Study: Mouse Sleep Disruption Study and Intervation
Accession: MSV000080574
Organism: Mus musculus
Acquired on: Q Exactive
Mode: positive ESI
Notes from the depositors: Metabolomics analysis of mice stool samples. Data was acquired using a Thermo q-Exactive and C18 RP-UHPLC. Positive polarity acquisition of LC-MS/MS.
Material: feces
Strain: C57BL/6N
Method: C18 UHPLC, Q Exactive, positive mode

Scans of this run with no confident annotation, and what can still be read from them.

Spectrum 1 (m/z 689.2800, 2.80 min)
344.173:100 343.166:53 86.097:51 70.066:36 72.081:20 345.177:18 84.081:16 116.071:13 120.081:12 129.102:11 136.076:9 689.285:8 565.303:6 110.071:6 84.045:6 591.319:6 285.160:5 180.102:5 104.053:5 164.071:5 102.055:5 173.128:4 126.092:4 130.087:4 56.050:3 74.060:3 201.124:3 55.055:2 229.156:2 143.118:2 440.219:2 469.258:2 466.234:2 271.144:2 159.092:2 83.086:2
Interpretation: Low-mass fragments fit 116.071 C5H10NO2+, 86.097 C5H12N+, 84.081 C5H10N+, 84.045 C4H6NO+, 72.081 C4H10N+, 70.066 C4H8N+.

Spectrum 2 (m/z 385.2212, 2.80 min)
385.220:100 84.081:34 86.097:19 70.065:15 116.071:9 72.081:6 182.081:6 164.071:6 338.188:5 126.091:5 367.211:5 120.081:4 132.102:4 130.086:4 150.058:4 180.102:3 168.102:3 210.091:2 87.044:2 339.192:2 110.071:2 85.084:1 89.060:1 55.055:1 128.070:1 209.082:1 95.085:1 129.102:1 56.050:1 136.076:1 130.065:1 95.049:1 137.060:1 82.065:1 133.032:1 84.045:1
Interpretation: Losses from the precursor: H2O to 367.211. Low-mass fragments fit 116.071 C5H10NO2+, 86.097 C5H12N+, 84.081 C5H10N+, 72.081 C4H10N+, 70.065 C4H8N+. Ranked ion formulas (unconfirmed): C21H29N4O3+ (score 0.09, explains 93%).

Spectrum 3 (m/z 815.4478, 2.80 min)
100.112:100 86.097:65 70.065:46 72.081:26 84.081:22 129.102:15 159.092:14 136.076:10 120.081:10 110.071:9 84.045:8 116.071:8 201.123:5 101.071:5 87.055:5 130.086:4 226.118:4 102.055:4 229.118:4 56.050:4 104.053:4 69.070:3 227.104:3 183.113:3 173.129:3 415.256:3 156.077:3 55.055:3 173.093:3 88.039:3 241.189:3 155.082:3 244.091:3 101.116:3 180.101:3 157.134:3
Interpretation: Low-mass fragments fit 159.092 C10H11N2+, 116.071 C5H10NO2+, 100.112 C6H14N+, 86.097 C5H12N+, 84.081 C5H10N+, 84.045 C4H6NO+, 72.081 C4H10N+, 70.065 C4H8N+.

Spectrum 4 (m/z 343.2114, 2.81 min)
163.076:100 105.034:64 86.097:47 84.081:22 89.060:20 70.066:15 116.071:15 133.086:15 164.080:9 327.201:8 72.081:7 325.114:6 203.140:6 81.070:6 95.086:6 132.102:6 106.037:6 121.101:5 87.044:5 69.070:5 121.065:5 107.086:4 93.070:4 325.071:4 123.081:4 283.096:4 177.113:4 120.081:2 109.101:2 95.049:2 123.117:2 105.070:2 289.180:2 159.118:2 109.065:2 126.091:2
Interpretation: Low-mass fragments fit 121.101 C9H13+, 116.071 C5H10NO2+, 95.086 C7H11+, 89.060 C4H9O2+, 87.044 C4H7O2+, 86.097 C5H12N+, 84.081 C5H10N+, 81.070 C6H9+, 72.081 C4H10N+, 70.066 C4H8N+.

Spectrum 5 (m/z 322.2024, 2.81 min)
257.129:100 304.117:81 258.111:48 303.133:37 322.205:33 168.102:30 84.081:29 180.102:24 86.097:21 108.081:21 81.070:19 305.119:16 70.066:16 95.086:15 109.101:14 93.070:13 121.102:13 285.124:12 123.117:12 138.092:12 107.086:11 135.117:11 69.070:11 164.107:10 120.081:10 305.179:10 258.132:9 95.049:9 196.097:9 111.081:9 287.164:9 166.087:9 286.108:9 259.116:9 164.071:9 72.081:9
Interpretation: Tentative composition C18H28NO4+. This spectrum alone may not be enough to confirm it.

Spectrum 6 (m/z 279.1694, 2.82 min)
120.081:100 149.024:12[C8H5O3+] 204.045:9 86.097:8[C5H12N+] 121.084:8 84.081:7[C5H10N+] 124.087:5 279.169:5[C15H23N2O3+ (precursor)] 156.012:5 70.066:4 72.081:4 57.070:3 144.081:3 132.102:3 126.091:3 116.071:2 233.166:2 137.060:2 150.027:1 91.054:1 243.140:1 239.151:1 130.086:1 105.071:1 213.923:1 85.065:1 61.011:1 108.044:1 81.070:1 166.086:1
Interpretation: [M+H]+ of C15H22N2O3; a weak lead is H-Ile-Phe, CCC(C)C(N)C(=O)NC(Cc1ccccc1)C(=O)O or something close to it. Class: Carboxylic acids and derivatives.
Structure candidates for C15H22N2O3 [M+H]+, most likely first: H-Leu-Phe-OH, CC(C)CC(N)C(=O)NC(Cc1ccccc1)C(=O)O, p=12%; H-Phe-Leu-OH, CC(C)CC(NC(=O)C(N)Cc1ccccc1)C(=O)O, p=6%; H-Ile-Phe, CCC(C)C(N)C(=O)NC(Cc1ccccc1)C(=O)O, p=5%; Phenylalanylisoleucine, CCC(C)C(NC(=O)C(N)Cc1ccccc1)C(=O)O, p=3%; not listed, p=74%

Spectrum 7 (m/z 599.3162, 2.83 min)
86.097:100[C5H12N+] 70.066:84[C4H8N+] 72.081:52[C4H10N+] 339.165:37 599.312:37[C28H44N6NaO7+ (precursor)] 84.081:37[C5H10N+] 116.071:31[C5H10NO2+] 486.235:24 120.081:24 129.103:19 84.045:16[C4H6NO+] 110.071:14[C5H8N3+] 136.076:12[C8H10NO+] 183.150:10[C10H19N2O+] 56.050:9[C3H6N+] 102.055:9[C4H8NO2+] 229.154:8 171.113:7[C8H15N2O2+] 187.108:5[C8H15N2O3+] 180.102:5[C10H14NO2+] 74.060:5[C3H8NO+] 130.086:5 69.070:5[C5H9+] 60.045:4[C2H6NO+] 185.165:4[C10H21N2O+] 211.145:4 159.092:4 487.238:4 104.053:4 215.140:4 201.123:4 340.165:4 81.034:3 130.050:3 143.118:3 166.087:3
Interpretation: Likely formula C28H44N6O7 ([M+Na]+, ion C28H44N6NaO7+). Class: Polypeptides. A better scan would help confirm this.

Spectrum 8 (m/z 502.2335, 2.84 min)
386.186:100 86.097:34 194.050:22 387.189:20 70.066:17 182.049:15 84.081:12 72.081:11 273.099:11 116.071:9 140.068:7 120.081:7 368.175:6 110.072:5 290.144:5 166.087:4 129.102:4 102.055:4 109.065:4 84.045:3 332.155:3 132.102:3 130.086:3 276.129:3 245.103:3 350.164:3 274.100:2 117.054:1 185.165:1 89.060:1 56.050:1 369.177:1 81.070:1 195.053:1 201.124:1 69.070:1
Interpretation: Low-mass fragments fit 116.071 C5H10NO2+, 86.097 C5H12N+, 84.081 C5H10N+, 72.081 C4H10N+, 70.066 C4H8N+.

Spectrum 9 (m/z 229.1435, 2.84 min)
229.144:100[C12H21O4+ (precursor)] 147.117:92[C11H15+] 165.128:41[C11H17O+] 81.070:22[C6H9+] 123.117:22[C9H15+] 175.112:20[C12H15O+] 182.118:16 105.070:15[C8H9+] 157.101:15[C12H13+] 119.086:13[C9H11+] 148.120:13 121.101:12[C9H13+] 193.122:11[C12H17O2+] 114.055:10 91.054:9[C7H7+] 211.133:8[C12H19O3+] 67.055:6[C5H7+] 133.101:6[C10H13+] 69.070:6[C5H9+] 107.086:6[C8H11+] 166.131:6 97.065:5[C6H9O+] 176.115:4 93.070:4[C7H9+] 95.086:4[C7H11+] 83.086:4[C6H11+] 109.065:3 79.054:3 70.066:3 113.060:3 95.049:3 55.018:3 183.138:3 83.049:3 129.070:3 158.105:2
Interpretation: Probably FA 12:2;O2, C12H20O4, as [M+H]+.

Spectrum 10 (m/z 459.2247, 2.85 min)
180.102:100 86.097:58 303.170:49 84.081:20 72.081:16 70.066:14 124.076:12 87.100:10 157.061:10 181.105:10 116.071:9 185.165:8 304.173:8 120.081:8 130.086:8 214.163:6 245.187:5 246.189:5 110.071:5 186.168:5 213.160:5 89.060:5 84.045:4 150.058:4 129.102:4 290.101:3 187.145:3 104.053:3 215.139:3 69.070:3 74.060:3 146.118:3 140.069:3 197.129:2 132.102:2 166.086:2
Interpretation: Low-mass fragments fit 157.061 C6H9N2O3+, 116.071 C5H10NO2+, 86.097 C5H12N+, 84.081 C5H10N+, 72.081 C4H10N+, 70.066 C4H8N+.

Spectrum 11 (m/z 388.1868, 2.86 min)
210.128:100[C15H16N+] 134.097:89[C9H12N+] 230.139:81[C11H20NO4+] 86.097:62[C5H12N+] 84.081:59[C5H10N+] 70.066:43[C4H8N+] 137.096:27[C9H13O+] 89.060:24 290.114:23[C14H16N3O4+] 194.082:21[C10H12NO3+] 116.071:21[C5H10NO2+] 72.081:20[C4H10N+] 133.086:19 120.081:16 130.086:16 211.131:16 98.097:15[C6H12N+] 81.070:14[C6H9+] 130.065:13[C9H8N+] 166.086:13[C9H12NO2+] 388.187:13[C20H26N3O5+ (precursor)] 369.065:12 299.138:12[C17H19N2O3+] 95.049:12[C6H7O+] 109.101:12[C8H13+] 234.052:11[C10H8N3O4+] 135.100:10 95.086:10[C7H11+] 125.096:10[C8H13O+] 133.101:10[C10H13+] 69.070:10[C5H9+] 214.090:9 124.076:9[C7H10NO+] 243.135:9[C11H19N2O4+] 84.045:9[C4H6NO+] 109.065:9[C7H9O+]
Interpretation: Tentative composition C20H26N3O5+. Another ion of the same compound would help confirm this.

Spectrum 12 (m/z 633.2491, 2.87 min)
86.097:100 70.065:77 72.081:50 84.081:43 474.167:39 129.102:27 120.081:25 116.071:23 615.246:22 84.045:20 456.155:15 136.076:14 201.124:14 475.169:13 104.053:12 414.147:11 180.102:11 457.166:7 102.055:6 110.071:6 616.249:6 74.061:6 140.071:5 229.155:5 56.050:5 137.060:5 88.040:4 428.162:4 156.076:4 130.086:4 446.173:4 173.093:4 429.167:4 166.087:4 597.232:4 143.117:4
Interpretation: Low-mass fragments fit 136.076 C8H10NO+, 116.071 C5H10NO2+, 102.055 C4H8NO2+, 86.097 C5H12N+, 84.081 C5H10N+, 84.045 C4H6NO+, 74.061 C3H8NO+, 72.081 C4H10N+, 70.065 C4H8N+, 56.050 C3H6N+.

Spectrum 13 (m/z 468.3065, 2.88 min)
156.077:100[C6H10N3O2+] 110.071:62[C5H8N3+] 468.308:25[C24H42N3O6+ (precursor)] 133.065:23[C9H9O+] 84.081:21[C5H10N+] 86.097:18[C5H12N+] 70.066:14[C4H8N+] 120.081:10 123.044:8[C7H7O2+] 116.071:7[C5H10NO2+] 72.081:6[C4H10N+] 157.081:6 149.060:3 129.102:3 95.060:3 84.045:3 111.075:3 140.070:3 450.296:3 130.087:3 166.087:3 136.076:2 81.070:2 385.034:2 55.055:2 69.070:2 350.206:1 447.349:1 367.026:1 147.080:1 107.050:1 368.031:1 105.070:1 132.101:1 102.055:1 304.202:1
Interpretation: Tentative composition C24H42N3O6+. A better scan would help confirm this.

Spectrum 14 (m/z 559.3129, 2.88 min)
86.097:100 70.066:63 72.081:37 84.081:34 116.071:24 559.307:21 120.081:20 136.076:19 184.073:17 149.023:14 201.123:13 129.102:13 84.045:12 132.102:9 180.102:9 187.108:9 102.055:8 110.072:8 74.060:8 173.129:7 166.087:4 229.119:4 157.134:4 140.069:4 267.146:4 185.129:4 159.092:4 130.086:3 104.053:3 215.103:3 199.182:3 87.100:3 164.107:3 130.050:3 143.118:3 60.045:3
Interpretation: Low-mass fragments fit 116.071 C5H10NO2+, 102.055 C4H8NO2+, 86.097 C5H12N+, 84.081 C5H10N+, 84.045 C4H6NO+, 74.060 C3H8NO+, 72.081 C4H10N+, 70.066 C4H8N+.

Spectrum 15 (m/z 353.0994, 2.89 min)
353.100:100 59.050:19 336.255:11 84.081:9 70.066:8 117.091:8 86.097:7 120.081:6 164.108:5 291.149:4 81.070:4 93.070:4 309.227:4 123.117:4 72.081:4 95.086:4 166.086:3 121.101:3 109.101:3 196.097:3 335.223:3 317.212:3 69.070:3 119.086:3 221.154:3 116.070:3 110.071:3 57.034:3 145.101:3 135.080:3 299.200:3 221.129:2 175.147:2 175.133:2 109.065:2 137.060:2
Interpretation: Low-mass fragments fit 164.108 C10H14NO+, 145.101 C11H13+, 123.117 C9H15+, 121.101 C9H13+, 119.086 C9H11+, 116.070 C5H10NO2+, 109.101 C8H13+, 95.086 C7H11+, 93.070 C7H9+, 86.097 C5H12N+, 84.081 C5H10N+, 81.070 C6H9+, 72.081 C4H10N+, 70.066 C4H8N+, 69.070 C5H9+, 59.050 C3H7O+, 57.034 C3H5O+.

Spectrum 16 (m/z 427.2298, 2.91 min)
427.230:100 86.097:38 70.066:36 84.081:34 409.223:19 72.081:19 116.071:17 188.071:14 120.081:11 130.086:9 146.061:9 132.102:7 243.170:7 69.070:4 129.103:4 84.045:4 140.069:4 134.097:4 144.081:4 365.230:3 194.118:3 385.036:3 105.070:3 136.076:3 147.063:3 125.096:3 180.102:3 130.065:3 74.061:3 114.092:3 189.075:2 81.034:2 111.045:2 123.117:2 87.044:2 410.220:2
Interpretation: Low-mass fragments fit 144.081 C10H10N+, 134.097 C9H12N+, 130.065 C9H8N+, 123.117 C9H15+, 116.071 C5H10NO2+, 111.045 C6H7O2+, 105.070 C8H9+, 87.044 C4H7O2+, 86.097 C5H12N+, 84.081 C5H10N+, 84.045 C4H6NO+, 81.034 C5H5O+, 74.061 C3H8NO+, 72.081 C4H10N+, 70.066 C4H8N+, 69.070 C5H9+.
